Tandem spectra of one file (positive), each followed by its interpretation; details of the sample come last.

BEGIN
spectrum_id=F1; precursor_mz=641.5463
[70.065,21] <C4H8N+>
[97.077,2]
[115.087,100] <C5H11N2O+>
[116.071,24] <C5H10NO2+>
[116.089,6]
[133.098,7] <C5H13N2O2+>
[141.066,2]
[159.077,5] <C6H11N2O3+>
[237.222,4]
[333.290,4]
[351.301,7] <C21H39N2O2+>
[352.286,15] <C21H38NO3+>
[353.290,3]
[369.313,4] <C21H41N2O3+>
[641.546,79] <C37H73N2O6+ precursor>
END
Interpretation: Ion C37H73N2O6+, likely [M+H]+ of C37H72N2O6; structure open. Likely class: Carboxylic acids and derivatives. Estimated probability 0.84. Retention time: 19.3 min.

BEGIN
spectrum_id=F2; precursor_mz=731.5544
[95.085,5] <C7H11+>
[109.101,4] <C8H13+>
[151.084,15] <C6H12N2NaO+>
[152.068,5] <C6H11NNaO2+>
[197.089,6] <C7H14N2NaO3+>
[223.068,3]
[433.304,70]
[434.306,15]
[591.498,6]
[591.532,7]
[731.553,100] <C41H76N2NaO7+ precursor>
END
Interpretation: Ion formula probably C41H76N2NaO7+. Estimated probability 0.60. Retention time: 19.6 min.

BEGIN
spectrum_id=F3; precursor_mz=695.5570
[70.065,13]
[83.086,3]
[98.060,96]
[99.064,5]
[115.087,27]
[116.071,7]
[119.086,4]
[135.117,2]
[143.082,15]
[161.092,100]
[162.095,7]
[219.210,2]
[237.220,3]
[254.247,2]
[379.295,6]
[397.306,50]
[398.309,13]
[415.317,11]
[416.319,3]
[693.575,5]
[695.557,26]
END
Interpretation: Fragments with one fitting formula: 116.071 C5H10NO2+, 115.087 C5H11N2O+, 70.065 C4H8N+. Retention time: 19.5 min.

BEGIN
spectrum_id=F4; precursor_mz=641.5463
[70.065,23] <C4H8N+>
[83.086,2]
[97.076,3]
[97.102,2]
[113.072,2]
[114.056,2]
[115.087,100] <C5H11N2O+>
[116.071,27] <C5H10NO2+>
[116.089,5]
[133.098,7] <C5H13N2O2+>
[141.066,2]
[159.077,3]
[237.221,3]
[333.292,3]
[351.301,6] <C21H39N2O2+>
[352.287,14]
[353.291,3]
[369.311,4] <C21H41N2O3+>
[641.547,58] <C37H73N2O6+ precursor>
END
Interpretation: Ion C37H73N2O6+, likely [M+H]+ of C37H72N2O6; structure open. Likely class: Carboxylic acids and derivatives. Estimated probability 0.84. Retention time: 19.5 min.

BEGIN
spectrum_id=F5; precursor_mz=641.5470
[70.065,21] <C4H8N+>
[97.076,3]
[114.055,2]
[115.087,100] <C5H11N2O+>
[116.071,26] <C5H10NO2+>
[116.089,6]
[133.097,8] <C5H13N2O2+>
[159.077,5] <C6H11N2O3+>
[237.222,4] <C16H29O+>
[333.290,3]
[345.251,3]
[351.302,5] <C21H39N2O2+>
[352.285,14] <C21H38NO3+>
[353.288,4]
[369.311,3]
[641.546,54] <C37H73N2O6+ precursor>
END
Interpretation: Ion C37H73N2O6+, likely [M+H]+ of C37H72N2O6; structure open. Likely class: Carboxylic acids and derivatives. Estimated probability 0.83. Retention time: 19.5 min.

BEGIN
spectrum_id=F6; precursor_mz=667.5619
[70.065,24] <C4H8N+>
[97.076,2]
[97.101,2]
[113.071,3]
[115.087,100] <C5H11N2O+>
[116.070,27] <C5H10NO2+>
[116.088,6]
[133.097,9] <C5H13N2O2+>
[141.066,2]
[159.076,6] <C6H11N2O3+>
[237.222,5] <C16H29O+>
[333.290,6] <C21H37N2O+>
[351.301,8] <C21H39N2O2+>
[352.285,20] <C21H38NO3+>
[353.288,5]
[369.311,6] <C21H41N2O3+>
[667.562,61] <C39H75N2O6+ precursor>
END
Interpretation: Ion C39H75N2O6+, likely [M+H]+ of C39H74N2O6; structure open. Likely class: Carboxylic acids and derivatives. Estimated probability 0.88. Retention time: 19.3 min.
Possible structures for C39H74N2O6 [M+H]+ (probability): CCCCCCC=CCCCCCCCC(O)CC(=O)OC(CCCCCCCCCCCCC)CC(=O)NC(CCCN)C(=O)O (in silico), p=11%; none of these, p=89%

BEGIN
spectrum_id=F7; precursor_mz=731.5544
[151.084,21] <C6H12N2NaO+>
[152.068,4] <C6H11NNaO2+>
[197.090,8] <C7H14N2NaO3+>
[223.068,2]
[433.304,77]
[434.308,18]
[451.311,2]
[575.461,3]
[591.501,3]
[731.553,100] <C41H76N2NaO7+ precursor>
END
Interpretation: Ion formula probably C41H76N2NaO7+. Estimated probability 0.60. Retention time: 19.6 min.

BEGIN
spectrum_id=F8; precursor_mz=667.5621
[70.065,24] <C4H8N+>
[97.076,2]
[113.071,2]
[115.087,100] <C5H11N2O+>
[116.071,25] <C5H10NO2+>
[116.089,6]
[133.097,8] <C5H13N2O2+>
[141.066,2]
[159.076,5] <C6H11N2O3+>
[237.222,4]
[333.290,5] <C21H37N2O+>
[351.301,8] <C21H39N2O2+>
[352.285,17] <C21H38NO3+>
[353.289,4]
[369.311,5] <C21H41N2O3+>
[667.561,53] <C39H75N2O6+ precursor>
END
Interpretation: Ion C39H75N2O6+, likely [M+H]+ of C39H74N2O6; structure open. Likely class: Carboxylic acids and derivatives. Estimated probability 0.88. Retention time: 19.6 min.
Possible structures for C39H74N2O6 [M+H]+ (probability): CCCCCCC=CCCCCCCCC(O)CC(=O)OC(CCCCCCCCCCCCC)CC(=O)NC(CCCN)C(=O)O (in silico), p=11%; none of these, p=89%

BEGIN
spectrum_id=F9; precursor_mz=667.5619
[70.065,24] <C4H8N+>
[113.071,2]
[115.087,100] <C5H11N2O+>
[116.071,26] <C5H10NO2+>
[116.088,6]
[133.097,8] <C5H13N2O2+>
[141.066,2]
[159.076,6] <C6H11N2O3+>
[237.222,4] <C16H29O+>
[333.291,5] <C21H37N2O+>
[351.301,8] <C21H39N2O2+>
[352.285,18] <C21H38NO3+>
[353.288,4]
[369.312,6] <C21H41N2O3+>
[667.561,57] <C39H75N2O6+ precursor>
END
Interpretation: Ion C39H75N2O6+, likely [M+H]+ of C39H74N2O6; structure open. Likely class: Carboxylic acids and derivatives. Estimated probability 0.88. Retention time: 19.6 min.
Possible structures for C39H74N2O6 [M+H]+ (probability): CCCCCCC=CCCCCCCCC(O)CC(=O)OC(CCCCCCCCCCCCC)CC(=O)NC(CCCN)C(=O)O (in silico), p=11%; none of these, p=89%

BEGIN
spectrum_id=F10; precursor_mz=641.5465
[70.065,24] <C4H8N+>
[83.086,3]
[113.070,3]
[115.087,100] <C5H11N2O+>
[116.071,25] <C5H10NO2+>
[116.090,6]
[133.098,9] <C5H13N2O2+>
[159.077,3]
[237.224,3]
[333.290,3]
[351.301,4] <C21H39N2O2+>
[352.286,13] <C21H38NO3+>
[353.289,3]
[369.311,5] <C21H41N2O3+>
[641.547,57] <C37H73N2O6+ precursor>
END
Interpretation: Ion C37H73N2O6+, likely [M+H]+ of C37H72N2O6; structure open. Likely class: Carboxylic acids and derivatives. Estimated probability 0.84. Retention time: 19.7 min.

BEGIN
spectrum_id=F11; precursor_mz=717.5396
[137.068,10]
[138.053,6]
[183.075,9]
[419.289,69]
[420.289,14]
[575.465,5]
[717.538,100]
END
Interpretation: Candidate ion formulas, none certain: C42H73N2O7+ 0.10. Retention time: 19.5 min.

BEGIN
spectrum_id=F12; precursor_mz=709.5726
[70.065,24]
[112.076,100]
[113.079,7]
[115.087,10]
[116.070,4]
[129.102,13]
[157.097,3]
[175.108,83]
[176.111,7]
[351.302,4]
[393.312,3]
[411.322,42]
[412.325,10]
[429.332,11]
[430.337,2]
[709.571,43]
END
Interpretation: Fragments with one fitting formula: 115.087 C5H11N2O+, 70.065 C4H8N+. Retention time: 19.6 min.

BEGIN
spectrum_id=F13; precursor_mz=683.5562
[70.065,27] <C4H8N+>
[112.076,100] <C6H10NO+>
[113.079,8]
[115.086,13] <C5H11N2O+>
[116.070,5] <C5H10NO2+>
[129.102,15] <C6H13N2O+>
[157.098,3]
[175.108,72] <C7H15N2O3+>
[176.111,4]
[393.308,3]
[411.322,39] <C23H43N2O4+>
[412.325,12]
[429.332,10] <C23H45N2O5+>
[683.555,46] <C39H75N2O7+ precursor>
END
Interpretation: Ion C39H75N2O7+, likely [M+H]+ of C39H74N2O7; structure open. Likely class: Carboxylic acids and derivatives. Estimated probability 0.80. Retention time: 19.5 min.

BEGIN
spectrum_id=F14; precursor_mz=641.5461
[70.065,19] <C4H8N+>
[97.101,3]
[113.071,2]
[115.087,100] <C5H11N2O+>
[116.071,22] <C5H10NO2+>
[116.089,7]
[133.097,9] <C5H13N2O2+>
[159.077,5] <C6H11N2O3+>
[237.221,3]
[333.289,4] <C21H37N2O+>
[351.300,6] <C21H39N2O2+>
[352.285,16] <C21H38NO3+>
[353.287,3]
[369.311,5] <C21H41N2O3+>
[641.547,78] <C37H73N2O6+ precursor>
END
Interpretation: Ion C37H73N2O6+, likely [M+H]+ of C37H72N2O6; structure open. Likely class: Carboxylic acids and derivatives. Estimated probability 0.84. Retention time: 19.5 min.

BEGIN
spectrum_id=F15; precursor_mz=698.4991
[91.054,3]
[111.044,5] <C6H7O2+>
[119.086,100] <C9H11+>
[120.089,8]
[129.055,6] <C6H9O3+>
[133.065,3]
[135.080,5] <C9H11O+>
[385.293,2]
[653.440,11] <C40H61O7+ (C2H7N lost)>
[654.442,5]
[698.498,28] <C42H68NO7+ precursor>
END
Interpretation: Tentatively CCCCCCCCCCCCCCCCCC(=O)OCC(O)C1OC(c2ccc(C)c(C)c2)OC2COC(c3ccc(C)c(C)c3)OC21 or a related isomer (C42H64O7, [M+NH4]+). A better scan would help confirm this. Estimated probability 0.50. Retention time: 19.4 min.
Possible structures for C42H64O7 [M+NH4]+ (probability): CCCCCCCCCCCCCCCCCC(=O)OCC(O)C1OC(c2ccc(C)c(C)c2)OC2COC(c3ccc(C)c(C)c3)OC21, p=34%; none of these, p=66%

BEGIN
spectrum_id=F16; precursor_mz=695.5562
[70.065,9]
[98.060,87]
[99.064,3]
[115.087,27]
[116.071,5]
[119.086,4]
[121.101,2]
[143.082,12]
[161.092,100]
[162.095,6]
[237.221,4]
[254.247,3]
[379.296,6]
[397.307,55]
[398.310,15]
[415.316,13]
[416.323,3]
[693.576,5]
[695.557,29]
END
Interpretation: Candidate ion formulas, none certain: C40H75N2O7+ 0.23. Fragments with one fitting formula: 115.087 C5H11N2O+, 70.065 C4H8N+. Retention time: 19.5 min.

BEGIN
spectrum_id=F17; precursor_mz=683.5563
[70.065,25] <C4H8N+>
[112.076,100] <C6H10NO+>
[113.079,6]
[115.087,12] <C5H11N2O+>
[116.071,4] <C5H10NO2+>
[129.102,14] <C6H13N2O+>
[157.097,3]
[175.108,78] <C7H15N2O3+>
[176.111,7]
[351.302,3]
[393.312,5] <C23H41N2O3+>
[411.322,41] <C23H43N2O4+>
[412.325,10]
[429.332,8] <C23H45N2O5+>
[430.336,2]
[683.557,41] <C39H75N2O7+ precursor>
END
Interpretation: Ion C39H75N2O7+, likely [M+H]+ of C39H74N2O7; structure open. Likely class: Carboxylic acids and derivatives. Estimated probability 0.80. Retention time: 19.5 min.

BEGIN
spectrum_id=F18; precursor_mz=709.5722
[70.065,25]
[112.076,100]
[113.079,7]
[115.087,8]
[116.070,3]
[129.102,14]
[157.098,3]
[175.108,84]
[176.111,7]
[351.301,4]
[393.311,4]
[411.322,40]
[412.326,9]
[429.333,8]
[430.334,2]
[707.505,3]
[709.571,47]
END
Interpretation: Fragments with one fitting formula: 129.102 C6H13N2O+, 115.087 C5H11N2O+, 70.065 C4H8N+. Retention time: 19.6 min.

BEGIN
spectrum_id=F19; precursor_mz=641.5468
[70.065,19] <C4H8N+>
[115.087,100] <C5H11N2O+>
[116.071,24] <C5H10NO2+>
[133.098,9] <C5H13N2O2+>
[159.077,5]
[237.221,4] <C16H29O+>
[333.293,6]
[351.300,7] <C21H39N2O2+>
[352.286,16] <C21H38NO3+>
[641.547,78] <C37H73N2O6+ precursor>
END
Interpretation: Ion C37H73N2O6+, likely [M+H]+ of C37H72N2O6; structure open. Likely class: Carboxylic acids and derivatives. Estimated probability 0.84. Retention time: 19.7 min.

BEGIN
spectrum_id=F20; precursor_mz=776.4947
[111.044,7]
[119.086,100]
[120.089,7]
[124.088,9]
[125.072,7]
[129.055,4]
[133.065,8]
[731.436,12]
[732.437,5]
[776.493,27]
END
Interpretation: Mass differences fit C2H7N to 731.436. Fragments with one fitting formula: 125.072 C6H9N2O+, 119.086 C9H11+, 111.044 C6H7O2+. Retention time: 19.3 min.

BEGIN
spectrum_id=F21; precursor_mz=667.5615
[70.065,23] <C4H8N+>
[97.076,2]
[113.071,2]
[115.086,100] <C5H11N2O+>
[116.070,26] <C5H10NO2+>
[116.088,6]
[119.085,3]
[133.097,8] <C5H13N2O2+>
[141.066,3]
[159.076,6] <C6H11N2O3+>
[237.221,4] <C16H29O+>
[333.289,5] <C21H37N2O+>
[351.300,8] <C21H39N2O2+>
[352.284,18] <C21H38NO3+>
[353.289,4]
[369.311,6] <C21H41N2O3+>
[667.561,60] <C39H75N2O6+ precursor>
END
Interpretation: Ion C39H75N2O6+, likely [M+H]+ of C39H74N2O6; structure open. Likely class: Carboxylic acids and derivatives. Estimated probability 0.88. Retention time: 19.3 min.
Possible structures for C39H74N2O6 [M+H]+ (probability): CCCCCCC=CCCCCCCCC(O)CC(=O)OC(CCCCCCCCCCCCC)CC(=O)NC(CCCN)C(=O)O (in silico), p=11%; none of these, p=89%

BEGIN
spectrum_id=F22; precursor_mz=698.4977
[91.054,3]
[111.044,5] <C6H7O2+>
[119.086,100] <C9H11+>
[120.089,10]
[129.055,5] <C6H9O3+>
[135.080,6] <C9H11O+>
[653.441,14] <C40H61O7+ (C2H7N lost)>
[654.446,7]
[698.499,27] <C42H68NO7+ precursor>
END
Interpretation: Tentatively CCCCCCCCCCCCCCCCCC(=O)OCC(O)C1OC(c2ccc(C)c(C)c2)OC2COC(c3ccc(C)c(C)c3)OC21 or a related isomer (C42H64O7, [M+NH4]+). A better scan would help confirm this. Estimated probability 0.51. Retention time: 19.4 min.
Possible structures for C42H64O7 [M+NH4]+ (probability): CCCCCCCCCCCCCCCCCC(=O)OCC(O)C1OC(c2ccc(C)c(C)c2)OC2COC(c3ccc(C)c(C)c3)OC21, p=34%; none of these, p=66%

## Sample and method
Source: Burkholderia
MS platform: impact
Sample metadata: medium: LB; time: 48 h; extract: ethyl acetate; strain: Burkholderia cenocepacia K56-2
Data set: Burkholderia trimethoprim LB
Tags: Burkholderia, Trimethoprim
Repository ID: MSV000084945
